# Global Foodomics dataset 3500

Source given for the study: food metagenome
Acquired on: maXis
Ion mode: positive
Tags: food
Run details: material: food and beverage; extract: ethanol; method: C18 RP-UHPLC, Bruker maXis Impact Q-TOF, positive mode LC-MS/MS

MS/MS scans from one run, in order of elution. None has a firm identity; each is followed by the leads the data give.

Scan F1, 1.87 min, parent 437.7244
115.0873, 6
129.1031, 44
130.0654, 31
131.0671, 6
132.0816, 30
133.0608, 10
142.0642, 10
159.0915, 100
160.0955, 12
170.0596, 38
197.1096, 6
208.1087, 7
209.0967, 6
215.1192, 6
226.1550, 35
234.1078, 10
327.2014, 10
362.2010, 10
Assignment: Small ions: 132.0816 C9H10N+, 130.0654 C9H8N+, 129.1031 C6H13N2O+, 115.0873 C5H11N2O+. Commonly read as 130.0654 (indole methylene), though other structures fit.

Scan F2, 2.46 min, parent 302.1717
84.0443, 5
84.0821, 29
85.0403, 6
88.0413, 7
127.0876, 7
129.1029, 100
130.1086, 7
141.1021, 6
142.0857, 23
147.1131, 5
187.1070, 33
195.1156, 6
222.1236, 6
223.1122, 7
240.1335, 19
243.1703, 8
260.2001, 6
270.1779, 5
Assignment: Small ions: 129.1029 C6H13N2O+, 127.0876 C6H11N2O+, 85.0403 C3H5N2O+, 84.0443 C4H6NO+.

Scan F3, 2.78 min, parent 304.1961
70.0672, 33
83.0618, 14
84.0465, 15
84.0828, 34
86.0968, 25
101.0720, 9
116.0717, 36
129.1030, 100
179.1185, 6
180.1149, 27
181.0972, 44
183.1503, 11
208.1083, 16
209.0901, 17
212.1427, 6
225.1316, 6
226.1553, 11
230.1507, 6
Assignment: Small ions: 116.0717 C5H10NO2+, 101.0720 C4H9N2O+, 86.0968 C5H12N+. Commonly read as 86.0968 (leucine or isoleucine immonium), though other structures fit.

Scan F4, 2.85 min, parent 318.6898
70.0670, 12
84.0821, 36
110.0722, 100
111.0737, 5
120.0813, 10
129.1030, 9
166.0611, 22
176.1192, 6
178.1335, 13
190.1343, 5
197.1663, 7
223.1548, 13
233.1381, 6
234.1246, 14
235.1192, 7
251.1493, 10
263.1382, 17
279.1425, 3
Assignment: No confident match or formula.

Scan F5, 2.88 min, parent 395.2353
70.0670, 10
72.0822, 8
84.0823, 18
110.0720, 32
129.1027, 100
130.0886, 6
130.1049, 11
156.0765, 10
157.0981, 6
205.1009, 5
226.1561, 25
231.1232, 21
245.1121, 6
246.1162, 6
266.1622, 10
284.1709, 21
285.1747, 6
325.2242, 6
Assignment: Small ions: 157.0981 C7H13N2O2+, 129.1027 C6H13N2O+.

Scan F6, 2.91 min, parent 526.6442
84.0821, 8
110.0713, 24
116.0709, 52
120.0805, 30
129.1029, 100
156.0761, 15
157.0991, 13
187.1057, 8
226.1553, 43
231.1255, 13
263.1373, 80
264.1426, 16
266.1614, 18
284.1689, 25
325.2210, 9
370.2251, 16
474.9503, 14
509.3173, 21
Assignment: Small ions: 129.1029 C6H13N2O+, 120.0805 C8H10N+, 116.0709 C5H10NO2+, 110.0713 C5H8N3+. Commonly read as 120.0805 (phenylalanine immonium), 110.0713 (histidine immonium), though other structures fit.

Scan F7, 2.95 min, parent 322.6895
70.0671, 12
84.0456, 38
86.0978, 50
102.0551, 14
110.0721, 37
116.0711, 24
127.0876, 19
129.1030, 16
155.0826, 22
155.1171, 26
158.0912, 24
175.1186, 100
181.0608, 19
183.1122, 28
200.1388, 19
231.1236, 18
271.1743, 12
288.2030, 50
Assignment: Small ions: 116.0711 C5H10NO2+, 102.0551 C4H8NO2+.

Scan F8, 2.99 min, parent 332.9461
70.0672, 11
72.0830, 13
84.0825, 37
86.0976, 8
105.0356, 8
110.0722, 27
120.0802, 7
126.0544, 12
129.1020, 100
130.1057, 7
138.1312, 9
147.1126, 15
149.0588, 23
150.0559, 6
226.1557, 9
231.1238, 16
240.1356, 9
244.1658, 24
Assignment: Small ions: 86.0976 C5H12N+.
